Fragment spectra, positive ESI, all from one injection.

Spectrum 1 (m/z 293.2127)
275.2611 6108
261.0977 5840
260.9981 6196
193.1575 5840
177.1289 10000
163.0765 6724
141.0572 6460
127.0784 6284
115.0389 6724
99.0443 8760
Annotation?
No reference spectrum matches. No confident formula. Low-mass fragments fit 115.0389 C5H7O3+, 99.0443 C5H7O2+. Elutes at 3.5 min.

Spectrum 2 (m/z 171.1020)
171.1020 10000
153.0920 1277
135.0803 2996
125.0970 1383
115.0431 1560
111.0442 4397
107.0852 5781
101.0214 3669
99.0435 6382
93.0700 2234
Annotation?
Likely formula C9H14O3 ([M+H]+, ion C9H15O3+). A better scan would help confirm this. Elutes at 4.2 min.

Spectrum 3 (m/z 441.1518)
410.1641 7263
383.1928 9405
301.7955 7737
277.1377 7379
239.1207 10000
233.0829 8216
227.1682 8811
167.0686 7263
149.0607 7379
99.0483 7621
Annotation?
Ion formula probably C22H26NaO8+. This ion alone may not settle the call. Some main peaks are unassigned, so the spectrum may be mixed. Elutes at 3.8 min.

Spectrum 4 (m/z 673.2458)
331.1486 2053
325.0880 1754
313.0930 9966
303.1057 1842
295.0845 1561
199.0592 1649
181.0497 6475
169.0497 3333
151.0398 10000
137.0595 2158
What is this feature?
Ion formula probably C32H42NaO14+. A better scan would help confirm this. Elutes at 3.6 min.

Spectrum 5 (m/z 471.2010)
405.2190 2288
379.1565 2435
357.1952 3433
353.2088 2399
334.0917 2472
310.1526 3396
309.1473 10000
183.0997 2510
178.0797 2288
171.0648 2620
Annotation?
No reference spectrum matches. No confident formula. Mass differences fit C6H10O5 to 309.1473. Elutes at 4.1 min.

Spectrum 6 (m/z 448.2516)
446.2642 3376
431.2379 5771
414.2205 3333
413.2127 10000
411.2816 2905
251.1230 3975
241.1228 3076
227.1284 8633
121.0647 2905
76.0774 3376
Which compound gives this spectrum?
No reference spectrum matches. No confident formula. Mass differences fit H2O + NH3 to 413.2127. Low-mass fragments fit 121.0647 C8H9O+. Elutes at 4.2 min.

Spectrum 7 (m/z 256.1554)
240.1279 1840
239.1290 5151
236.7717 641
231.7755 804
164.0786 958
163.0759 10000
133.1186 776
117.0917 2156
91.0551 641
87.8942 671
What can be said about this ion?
Composition C13H22NO4+; not identified further. A better scan would help confirm this. Elutes at 4.3 min.
Candidates for C13H18O4 [M+NH4]+, with the chance of each: 1-(2-hydroxypropoxy)propan-2-yl benzoate, CC(O)COCC(C)OC(=O)c1ccccc1: 0.18; not listed: 0.82

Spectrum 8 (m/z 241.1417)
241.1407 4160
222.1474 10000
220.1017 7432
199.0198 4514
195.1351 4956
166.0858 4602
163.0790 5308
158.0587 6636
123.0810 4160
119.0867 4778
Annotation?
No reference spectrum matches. No confident formula. Mass differences fit CH2O2 to 195.1351. Elutes at 4.4 min.

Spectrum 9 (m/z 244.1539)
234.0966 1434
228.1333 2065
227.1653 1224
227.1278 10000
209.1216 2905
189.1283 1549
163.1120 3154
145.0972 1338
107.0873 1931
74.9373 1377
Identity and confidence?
Ion formula probably C12H22NO4+. Some main peaks are unassigned, so the spectrum may be mixed. Elutes at 3.8 min.

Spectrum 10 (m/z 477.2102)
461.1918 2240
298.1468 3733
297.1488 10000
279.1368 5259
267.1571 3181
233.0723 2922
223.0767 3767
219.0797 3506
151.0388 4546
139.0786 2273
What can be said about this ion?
Ion formula probably C25H33O9+. A better scan would help confirm this. Elutes at 3.4 min.

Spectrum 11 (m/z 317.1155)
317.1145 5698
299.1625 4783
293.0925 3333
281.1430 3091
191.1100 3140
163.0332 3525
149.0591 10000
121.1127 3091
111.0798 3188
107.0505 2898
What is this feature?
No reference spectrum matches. No confident formula. Elutes at 3.7 min.

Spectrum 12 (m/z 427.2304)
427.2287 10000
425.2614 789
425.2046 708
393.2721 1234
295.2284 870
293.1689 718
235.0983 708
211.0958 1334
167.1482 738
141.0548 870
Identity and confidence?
Composition C20H36NaO8+; not identified further. This ion alone may not settle the call. Elutes at 4.2 min.

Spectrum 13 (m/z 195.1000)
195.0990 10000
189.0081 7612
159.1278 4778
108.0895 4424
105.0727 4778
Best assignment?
Ion formula probably C9H16NaO3+. This ion alone may not settle the call. Elutes at 3.9 min.

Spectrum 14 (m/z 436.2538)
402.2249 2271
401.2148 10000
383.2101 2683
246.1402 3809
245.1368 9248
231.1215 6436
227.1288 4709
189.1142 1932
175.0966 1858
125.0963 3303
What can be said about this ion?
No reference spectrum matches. No confident formula. Mass differences fit H2O + NH3 to 401.2148. Low-mass fragments fit 125.0963 C8H13O+. Elutes at 4.2 min.

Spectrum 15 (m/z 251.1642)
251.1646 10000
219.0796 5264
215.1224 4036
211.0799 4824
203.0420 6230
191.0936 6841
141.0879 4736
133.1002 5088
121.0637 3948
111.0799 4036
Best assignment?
Ion formula probably C15H23O3+. The call may need more than this one scan. Some main peaks are unassigned, so the spectrum may be mixed. Elutes at 4.1 min.

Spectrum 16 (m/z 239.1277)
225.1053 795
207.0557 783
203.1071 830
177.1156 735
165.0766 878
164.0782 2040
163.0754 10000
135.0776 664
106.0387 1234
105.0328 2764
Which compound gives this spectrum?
Likely formula C13H18O4 ([M+H]+, ion C13H19O4+). Likely class: Benzene and substituted derivatives. A better scan would help confirm this. Elutes at 4.1 min.
Candidates for C13H18O4 [M+H]+, with the chance of each: 1-(2-hydroxypropoxy)propan-2-yl benzoate, CC(O)COCC(C)OC(=O)c1ccccc1: 0.30; 3-(3-hydroxypropoxy)propyl benzoate, O=C(OCCCOCCCO)c1ccccc1: 0.11; 2-(2-hydroxypropoxy)propyl benzoate, CC(O)COC(C)COC(=O)c1ccccc1: 0.05; 1-(1-hydroxypropan-2-yloxy)propan-2-yl benzoate, CC(CO)OCC(C)OC(=O)c1ccccc1: 0.05; 2-(1-hydroxypropan-2-yloxy)propyl benzoate, CC(CO)OC(C)COC(=O)c1ccccc1: 0.03; not listed: 0.46

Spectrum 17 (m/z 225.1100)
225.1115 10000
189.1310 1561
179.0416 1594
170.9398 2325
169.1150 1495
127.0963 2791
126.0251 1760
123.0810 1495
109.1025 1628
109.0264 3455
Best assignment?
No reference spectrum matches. No confident formula. Elutes at 3.6 min.

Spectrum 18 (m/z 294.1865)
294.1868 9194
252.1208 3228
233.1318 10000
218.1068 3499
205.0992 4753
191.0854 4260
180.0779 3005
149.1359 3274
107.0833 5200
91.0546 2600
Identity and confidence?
Composition C20H24NO+; not identified further. A better scan would help confirm this. Some main peaks are unassigned, so the spectrum may be mixed. Elutes at 4.3 min.

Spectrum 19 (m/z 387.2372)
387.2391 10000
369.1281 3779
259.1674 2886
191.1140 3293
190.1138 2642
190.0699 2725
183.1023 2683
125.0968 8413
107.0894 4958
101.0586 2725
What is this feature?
Ion formula probably C20H35O7+. A better scan would help confirm this. Some main peaks are unassigned, so the spectrum may be mixed. Elutes at 4.2 min.

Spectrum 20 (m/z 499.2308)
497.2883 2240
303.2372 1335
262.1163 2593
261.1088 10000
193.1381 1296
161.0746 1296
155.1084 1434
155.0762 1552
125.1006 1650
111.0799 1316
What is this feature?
Assigned ions: 261.1088 C13H18NaO4+, 111.0799 C7H11O+. Ion formula probably C26H36NaO8+. Elutes at 4.2 min.

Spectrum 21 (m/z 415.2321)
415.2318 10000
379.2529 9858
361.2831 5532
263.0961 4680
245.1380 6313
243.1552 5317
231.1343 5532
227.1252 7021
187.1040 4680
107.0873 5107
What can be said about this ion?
Ion formula probably C21H35O8+. A better scan would help confirm this. Some main peaks are unassigned, so the spectrum may be mixed. Elutes at 4.5 min.

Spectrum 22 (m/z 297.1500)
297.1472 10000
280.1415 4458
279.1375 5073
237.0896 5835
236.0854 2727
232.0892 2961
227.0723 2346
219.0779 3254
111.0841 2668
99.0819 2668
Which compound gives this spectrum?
Composition C19H21O3+; not identified further. A better scan would help confirm this. Elutes at 4.0 min.

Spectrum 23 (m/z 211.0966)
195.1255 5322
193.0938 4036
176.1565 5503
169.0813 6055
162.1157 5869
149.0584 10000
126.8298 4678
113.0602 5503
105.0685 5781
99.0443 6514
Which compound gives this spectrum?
Ion formula probably C11H15O4+. The call may need more than this one scan. Elutes at 4.4 min.

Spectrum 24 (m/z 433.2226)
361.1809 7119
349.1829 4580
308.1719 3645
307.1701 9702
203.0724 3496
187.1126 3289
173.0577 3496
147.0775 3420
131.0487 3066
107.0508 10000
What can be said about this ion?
Ion formula probably C24H33O7+. A better scan would help confirm this. Some main peaks are unassigned, so the spectrum may be mixed. Elutes at 3.7 min.

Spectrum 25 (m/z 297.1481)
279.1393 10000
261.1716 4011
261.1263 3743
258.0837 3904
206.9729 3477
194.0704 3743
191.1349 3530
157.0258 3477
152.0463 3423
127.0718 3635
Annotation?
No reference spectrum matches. No confident formula. Mass differences fit HCl to 261.1716, 2 H2O to 261.1263. Elutes at 3.4 min.

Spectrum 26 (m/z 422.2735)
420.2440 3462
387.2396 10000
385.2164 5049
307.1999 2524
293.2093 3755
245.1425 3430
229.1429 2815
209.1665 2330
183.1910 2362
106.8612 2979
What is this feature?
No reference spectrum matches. No confident formula. Elutes at 4.3 min.

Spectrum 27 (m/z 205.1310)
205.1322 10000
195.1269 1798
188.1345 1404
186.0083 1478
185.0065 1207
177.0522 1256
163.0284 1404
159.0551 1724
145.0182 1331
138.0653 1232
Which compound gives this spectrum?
Ion formula probably C10H18N2NaO+. This ion alone may not settle the call. Some main peaks are unassigned, so the spectrum may be mixed. Elutes at 3.4 min.

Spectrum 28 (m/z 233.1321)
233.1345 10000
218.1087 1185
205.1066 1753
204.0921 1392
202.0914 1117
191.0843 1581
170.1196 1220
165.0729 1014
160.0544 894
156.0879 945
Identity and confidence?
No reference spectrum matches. No confident formula. Mass differences fit C3H6 to 191.0843. Elutes at 4.2 min.

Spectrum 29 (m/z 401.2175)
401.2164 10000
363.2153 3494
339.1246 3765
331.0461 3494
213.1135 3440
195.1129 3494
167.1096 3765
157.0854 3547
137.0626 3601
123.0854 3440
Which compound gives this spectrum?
Ion formula probably C20H33O8+. Some main peaks are unassigned, so the spectrum may be mixed. Elutes at 4.2 min.

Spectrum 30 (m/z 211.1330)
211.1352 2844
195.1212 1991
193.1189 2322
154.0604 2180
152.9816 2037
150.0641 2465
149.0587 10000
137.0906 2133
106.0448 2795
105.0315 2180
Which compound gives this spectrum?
Ion formula probably C12H19O3+. Possibly formed in the source. Some main peaks are unassigned, so the spectrum may be mixed. Elutes at 3.8 min.

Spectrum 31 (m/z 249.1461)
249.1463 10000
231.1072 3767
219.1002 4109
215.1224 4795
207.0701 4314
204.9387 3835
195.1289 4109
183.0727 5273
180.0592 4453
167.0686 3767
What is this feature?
Ion formula probably C13H22NaO3+. This ion alone may not settle the call. Some main peaks are unassigned, so the spectrum may be mixed. Elutes at 3.6 min.

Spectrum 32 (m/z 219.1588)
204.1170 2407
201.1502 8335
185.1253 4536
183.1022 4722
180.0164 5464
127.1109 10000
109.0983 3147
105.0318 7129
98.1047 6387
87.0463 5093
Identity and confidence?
A weak lead: MG 8:0, C11H22O4, [M+H]+. Some main peaks are unassigned, so the spectrum may be mixed. Elutes at 4.4 min.

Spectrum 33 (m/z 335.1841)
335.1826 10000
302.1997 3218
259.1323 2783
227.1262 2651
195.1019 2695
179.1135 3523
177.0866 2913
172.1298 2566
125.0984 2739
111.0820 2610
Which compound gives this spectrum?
Ion formula probably C17H28NaO5+. This ion alone may not settle the call. Some main peaks are unassigned, so the spectrum may be mixed. Elutes at 4.0 min.

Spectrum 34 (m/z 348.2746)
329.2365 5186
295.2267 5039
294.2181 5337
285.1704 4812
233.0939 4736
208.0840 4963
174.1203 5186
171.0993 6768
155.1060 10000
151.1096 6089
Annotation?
Peaks explained: 295.2267 C18H31O3+, 155.1060 C9H15O2+. Ion formula probably C18H38NO5+. Some main peaks are unassigned, so the spectrum may be mixed. Elutes at 4.3 min.

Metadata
Species: Homo sapiens
Acquired on: maXis
Clinical group: healthy
Extract: ethanol-water (1:1)
Material: skin swab
Method: C18 reverse phase, ESI positive, maXis
Study: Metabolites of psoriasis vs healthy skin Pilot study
